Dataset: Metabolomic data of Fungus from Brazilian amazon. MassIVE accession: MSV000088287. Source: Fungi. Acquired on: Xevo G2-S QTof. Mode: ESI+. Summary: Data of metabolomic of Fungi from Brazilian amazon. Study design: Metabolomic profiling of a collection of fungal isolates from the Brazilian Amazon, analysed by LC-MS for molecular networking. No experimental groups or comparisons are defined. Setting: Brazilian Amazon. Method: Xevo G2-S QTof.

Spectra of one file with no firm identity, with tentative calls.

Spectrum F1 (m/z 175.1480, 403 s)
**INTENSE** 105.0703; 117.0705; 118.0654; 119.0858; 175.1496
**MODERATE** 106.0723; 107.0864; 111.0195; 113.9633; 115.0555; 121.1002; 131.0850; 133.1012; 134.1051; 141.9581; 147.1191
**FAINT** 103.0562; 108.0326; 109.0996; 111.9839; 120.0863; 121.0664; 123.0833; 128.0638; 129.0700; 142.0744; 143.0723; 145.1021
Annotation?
Best ion formula, uncertain: C13H19+. Estimated probability 0.88.
Peak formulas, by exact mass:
105.0703 C8H9+ loss of C5H10
107.0864 C8H11+ loss of C5H8
117.0705 C9H9+ loss of C4H10
119.0858 C9H11+ loss of C4H8
131.0850 C10H11+ loss of C3H8
133.1012 C10H13+ loss of C3H6
145.1021 C11H13+ loss of C2H6
175.1496 precursor

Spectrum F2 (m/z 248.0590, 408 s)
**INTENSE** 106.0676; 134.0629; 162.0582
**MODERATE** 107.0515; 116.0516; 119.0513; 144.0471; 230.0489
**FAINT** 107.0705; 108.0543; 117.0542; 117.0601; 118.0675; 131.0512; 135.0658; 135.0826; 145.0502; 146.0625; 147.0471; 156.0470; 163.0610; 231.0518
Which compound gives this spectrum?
Best ion formula, uncertain: C9H14NO5S+. Estimated probability 0.57.
Peak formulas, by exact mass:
134.0629 C5H12NOS+
144.0471 C6H10NOS+
156.0470 C7H10NOS+ loss of C2H4O4
162.0582 C6H12NO2S+ loss of C3H2O3
230.0489 C9H12NO4S+ loss of H2O

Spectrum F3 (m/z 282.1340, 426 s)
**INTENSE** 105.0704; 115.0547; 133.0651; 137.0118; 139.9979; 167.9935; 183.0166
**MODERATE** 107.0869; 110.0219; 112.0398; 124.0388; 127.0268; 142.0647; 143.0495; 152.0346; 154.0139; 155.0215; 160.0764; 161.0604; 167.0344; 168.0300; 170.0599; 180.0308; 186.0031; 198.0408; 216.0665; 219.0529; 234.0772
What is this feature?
Best ion formula, uncertain: C14H20NO5+. This ion alone may not settle the call. Estimated probability 0.89.
Peak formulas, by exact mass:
105.0704 C8H9+
112.0398 C5H6NO2+
115.0547 C9H7+
124.0388 C6H6NO2+
127.0268 C5H5NO3+•
133.0651 C9H9O+
142.0647 C10H8N+
143.0495 C10H7O+
152.0346 C7H6NO3+
154.0139 C6H4NO4+
155.0215 C6H5NO4+•
160.0764 C10H10NO+
161.0604 C10H9O2+
167.0344 C8H7O4+
168.0300 C7H6NO4+
170.0599 C11H8NO+
183.0166 C7H5NO5+•
216.0665 C12H10NO3+ loss of C2H10O2

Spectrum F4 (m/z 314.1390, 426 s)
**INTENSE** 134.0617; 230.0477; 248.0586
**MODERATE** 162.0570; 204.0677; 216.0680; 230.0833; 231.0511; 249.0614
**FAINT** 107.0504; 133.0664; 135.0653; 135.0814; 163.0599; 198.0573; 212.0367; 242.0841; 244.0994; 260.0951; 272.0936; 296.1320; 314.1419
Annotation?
Best ion formula, uncertain: C18H20NO4+. Much of the strong signal is not assigned to this ion.

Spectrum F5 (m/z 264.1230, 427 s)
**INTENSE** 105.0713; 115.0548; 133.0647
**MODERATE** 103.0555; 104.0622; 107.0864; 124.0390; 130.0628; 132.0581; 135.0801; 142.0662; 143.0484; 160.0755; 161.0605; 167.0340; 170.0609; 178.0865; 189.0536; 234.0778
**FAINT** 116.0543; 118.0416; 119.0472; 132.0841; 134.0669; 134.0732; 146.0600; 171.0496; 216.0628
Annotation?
Composition C14H18NO4+; not identified further. Estimated probability 0.95.
Peak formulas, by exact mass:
104.0622 C8H8+•
107.0864 C8H11+
115.0548 C9H7+
124.0390 C6H6NO2+
133.0647 C9H9O+
135.0801 C9H11O+
143.0484 C10H7O+
146.0600 C9H8NO+
160.0755 C10H10NO+
161.0605 C10H9O2+
167.0340 C8H7O4+ loss of C6H11N
170.0609 C11H8NO+ loss of C3H10O3
178.0865 C10H12NO2+ loss of C4H6O2

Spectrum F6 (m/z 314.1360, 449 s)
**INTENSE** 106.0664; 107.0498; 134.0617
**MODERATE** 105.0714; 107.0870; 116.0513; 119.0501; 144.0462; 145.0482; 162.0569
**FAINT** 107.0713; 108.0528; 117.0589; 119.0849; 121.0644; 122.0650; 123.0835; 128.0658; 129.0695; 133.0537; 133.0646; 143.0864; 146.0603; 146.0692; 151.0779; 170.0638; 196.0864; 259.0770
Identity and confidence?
Composition C18H20NO4+; not identified further.

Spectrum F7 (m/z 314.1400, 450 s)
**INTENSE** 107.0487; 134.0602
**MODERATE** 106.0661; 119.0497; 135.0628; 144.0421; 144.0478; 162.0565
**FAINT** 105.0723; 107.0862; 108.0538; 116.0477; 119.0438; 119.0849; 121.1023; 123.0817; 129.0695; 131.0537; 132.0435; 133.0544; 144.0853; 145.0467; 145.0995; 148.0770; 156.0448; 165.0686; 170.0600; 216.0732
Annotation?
C18H20NO4+; most likely C18H19NO4 as [M+H]+. No structure assigned. Estimated probability 0.81.
Peak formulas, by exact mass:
106.0661 C7H8N+
107.0487 C7H7O+
107.0862 C8H11+
119.0497 C8H7O+
119.0849 C9H11+
132.0435 C8H6NO+
134.0602 C8H8NO+
170.0600 C11H8NO+
Candidates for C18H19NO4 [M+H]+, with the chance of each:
CC=CCC(C)C(=O)c1c(O)c(-c2ccc(O)cc2)c[nH]c1=O: 0.22
C=CC(C(=O)c1c(O)c(-c2ccc(O)cc2)c[nH]c1=O)C(C)C: 0.03
other: 0.75

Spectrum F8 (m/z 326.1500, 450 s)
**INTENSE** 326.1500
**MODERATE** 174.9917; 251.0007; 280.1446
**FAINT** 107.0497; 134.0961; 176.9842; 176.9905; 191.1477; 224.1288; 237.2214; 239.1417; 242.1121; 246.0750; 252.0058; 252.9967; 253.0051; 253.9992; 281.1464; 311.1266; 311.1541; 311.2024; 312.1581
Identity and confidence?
Composition C18H20N3O3+; not identified further. A better scan would help confirm this.
